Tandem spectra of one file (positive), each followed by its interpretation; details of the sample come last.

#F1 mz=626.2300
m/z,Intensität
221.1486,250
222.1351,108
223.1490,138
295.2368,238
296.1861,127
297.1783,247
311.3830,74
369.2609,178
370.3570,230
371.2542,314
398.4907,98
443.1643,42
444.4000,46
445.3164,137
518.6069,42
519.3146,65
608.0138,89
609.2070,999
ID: Reads as siloxane background ion. A better scan would help confirm this. Confidence 0.93. RT 62.2 min.

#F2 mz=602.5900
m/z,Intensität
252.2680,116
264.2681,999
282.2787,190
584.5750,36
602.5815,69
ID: Reads as inorganic or metal-containing ion. A better scan would help confirm this. Confidence 0.78. RT 62.3 min.

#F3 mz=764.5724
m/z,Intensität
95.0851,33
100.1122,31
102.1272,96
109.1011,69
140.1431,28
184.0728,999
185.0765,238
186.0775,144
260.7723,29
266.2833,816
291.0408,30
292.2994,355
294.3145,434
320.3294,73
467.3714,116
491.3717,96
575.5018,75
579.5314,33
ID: Small ions: 109.1011 C8H13+, 102.1272 C6H16N+. RT 62.3 min.

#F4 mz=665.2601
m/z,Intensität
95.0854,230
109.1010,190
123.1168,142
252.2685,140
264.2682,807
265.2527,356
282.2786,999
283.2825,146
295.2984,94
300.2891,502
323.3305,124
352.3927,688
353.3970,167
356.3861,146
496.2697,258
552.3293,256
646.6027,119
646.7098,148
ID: Small ions: 123.1168 C9H15+, 109.1010 C8H13+, 95.0854 C7H11+. RT 62.3 min.

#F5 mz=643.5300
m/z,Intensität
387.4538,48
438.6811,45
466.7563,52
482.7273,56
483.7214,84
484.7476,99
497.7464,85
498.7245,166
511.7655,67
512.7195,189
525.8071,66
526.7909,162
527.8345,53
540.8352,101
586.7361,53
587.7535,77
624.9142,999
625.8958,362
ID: Tentative composition C39H72NaO5+. A better scan would help confirm this. RT 62.4 min.

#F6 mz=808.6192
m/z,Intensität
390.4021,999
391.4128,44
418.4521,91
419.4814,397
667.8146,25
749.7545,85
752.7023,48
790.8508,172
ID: Tentative composition C47H87NO7P+. A better scan would help confirm this. Some main peaks are unassigned, so the spectrum may be mixed. RT 62.4 min.

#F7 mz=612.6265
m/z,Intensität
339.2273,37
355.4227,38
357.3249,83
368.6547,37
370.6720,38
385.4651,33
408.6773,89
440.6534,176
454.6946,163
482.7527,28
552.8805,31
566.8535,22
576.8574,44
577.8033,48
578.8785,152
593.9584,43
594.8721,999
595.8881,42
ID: Tentative composition C39H82NO3+. A better scan would help confirm this. Some main peaks are unassigned, so the spectrum may be mixed. RT 62.4 min.

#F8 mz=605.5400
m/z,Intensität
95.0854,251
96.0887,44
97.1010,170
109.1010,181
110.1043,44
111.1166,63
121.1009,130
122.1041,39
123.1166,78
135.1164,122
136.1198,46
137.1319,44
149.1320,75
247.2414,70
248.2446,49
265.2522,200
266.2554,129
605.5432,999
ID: Tentative formulas, best first: C39H74O2P+, score 0.81. Top candidate: [M+H]+ of C39H73O2P. Small ions: 135.1164 C10H15+, 121.1009 C9H13+, 109.1010 C8H13+, 97.1010 C7H13+, 95.0854 C7H11+. RT 62.4 min.

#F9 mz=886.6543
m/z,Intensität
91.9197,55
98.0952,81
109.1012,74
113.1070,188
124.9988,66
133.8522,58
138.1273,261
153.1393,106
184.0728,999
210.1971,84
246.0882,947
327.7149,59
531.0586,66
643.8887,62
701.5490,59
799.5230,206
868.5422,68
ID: Small ions: 153.1393 C9H17N2+, 138.1273 C9H16N+, 113.1070 C6H13N2+, 109.1012 C8H13+, 98.0952 C6H12N+. RT 62.4 min.

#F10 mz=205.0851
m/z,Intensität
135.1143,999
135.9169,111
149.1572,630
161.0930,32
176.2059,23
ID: Tentative composition C12H13O3+. Some main peaks are unassigned, so the spectrum may be mixed. RT 62.5 min.

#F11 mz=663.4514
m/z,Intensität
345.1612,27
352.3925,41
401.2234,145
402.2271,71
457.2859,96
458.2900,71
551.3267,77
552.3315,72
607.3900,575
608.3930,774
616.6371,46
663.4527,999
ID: Ion C42H64O4P+, likely [M+H]+ of C42H63O4P; structure open. Confidence 0.97. RT 62.5 min.
Ranked candidates for C42H63O4P [M+H]+: Tris(2,4-di-tert-butylphenyl)phosphate, CC(C)(C)c1ccc(OP(=O)(Oc2ccc(C(C)(C)C)cc2C(C)(C)C)Oc2ccc(C(C)(C)C)cc2C(C)(C)C)c(C(C)(C)C)c1 (0.07) | CC(C)(C)c1cc(P(=O)(c2cc(C(C)(C)C)c(O)c(C(C)(C)C)c2)c2cc(C(C)(C)C)c(O)c(C(C)(C)C)c2)cc(C(C)(C)C)c1O (in silico) (0.03) | tris(2,5-ditert-butylphenyl) phosphate, CC(C)(C)c1ccc(C(C)(C)C)c(OP(=O)(Oc2cc(C(C)(C)C)ccc2C(C)(C)C)Oc2cc(C(C)(C)C)ccc2C(C)(C)C)c1 (0.03) | other (0.87)

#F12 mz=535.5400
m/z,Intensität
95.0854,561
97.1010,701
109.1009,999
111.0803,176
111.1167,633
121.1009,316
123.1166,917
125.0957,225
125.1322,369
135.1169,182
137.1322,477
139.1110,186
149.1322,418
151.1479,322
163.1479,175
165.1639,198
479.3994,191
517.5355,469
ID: Tentative formulas, best first: C36H71O2+, score 0.47. Small ions: 123.1166 C9H15+, 111.1167 C8H15+, 109.1009 C8H13+, 97.1010 C7H13+, 95.0854 C7H11+. RT 62.7 min.

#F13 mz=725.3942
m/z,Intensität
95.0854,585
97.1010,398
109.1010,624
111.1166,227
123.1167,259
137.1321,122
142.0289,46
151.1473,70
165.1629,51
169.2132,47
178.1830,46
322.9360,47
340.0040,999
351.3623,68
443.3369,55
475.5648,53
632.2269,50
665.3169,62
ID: Small ions: 123.1167 C9H15+, 111.1166 C8H15+, 109.1010 C8H13+, 97.1010 C7H13+, 95.0854 C7H11+. RT 62.7 min.

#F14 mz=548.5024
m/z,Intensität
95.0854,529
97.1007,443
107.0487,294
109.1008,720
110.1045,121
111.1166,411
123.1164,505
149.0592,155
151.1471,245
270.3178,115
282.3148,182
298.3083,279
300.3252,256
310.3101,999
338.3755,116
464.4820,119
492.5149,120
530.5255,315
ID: Tentative composition C35H66NO3+. Confidence 0.77. RT 62.8 min.

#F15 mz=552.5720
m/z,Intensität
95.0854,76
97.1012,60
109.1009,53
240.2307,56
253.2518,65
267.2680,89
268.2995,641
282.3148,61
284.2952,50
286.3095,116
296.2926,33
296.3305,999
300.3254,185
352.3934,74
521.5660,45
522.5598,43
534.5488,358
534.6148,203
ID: Ion C36H74NO2+, likely [M+H]+ of C36H73NO2; structure open. Confidence 0.73. RT 62.9 min.
Ranked candidates for C36H73NO2 [M+H]+: N-(1-hydroxyoctadecan-2-yl)octadecanamide, CCCCCCCCCCCCCCCCCC(=O)NC(CO)CCCCCCCCCCCCCCCC (0.06) | N-hydroxy-N-octadecyloctadecanamide, CCCCCCCCCCCCCCCCCCN(O)C(=O)CCCCCCCCCCCCCCCCC (0.05) | other (0.89)

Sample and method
Sample origin: Homo sapiens
Mass spectrometer: LTQ Orbitrap Velos
Study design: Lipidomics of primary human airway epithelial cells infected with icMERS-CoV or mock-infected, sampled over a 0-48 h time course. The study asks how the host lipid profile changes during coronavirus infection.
Sample: material: primary human airway epithelial cells; time: 12 h; method: lipidomics LC-MS/MS positive mode, HSS T3 column, LTQ Orbitrap Velos; treatment: icMERS-CoV infection
Data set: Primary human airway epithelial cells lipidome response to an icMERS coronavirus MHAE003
